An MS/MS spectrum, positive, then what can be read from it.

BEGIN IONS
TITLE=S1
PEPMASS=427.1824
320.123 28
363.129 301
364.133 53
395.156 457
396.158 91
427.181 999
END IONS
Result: Neutral losses: CH4O to 395.156. Tentative formulas, best first: C18H27N4O8+ 0.35. Eluted at 2.0 min.

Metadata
Species: Suberea (sponge)
Run details: material: frozen sponge tissue; method: C18 reversed phase, positive ESI, Bruker ImpactII Qq-TOF; setting: Solomon Islands; extract: dichloromethane-methanol (1:1)
Data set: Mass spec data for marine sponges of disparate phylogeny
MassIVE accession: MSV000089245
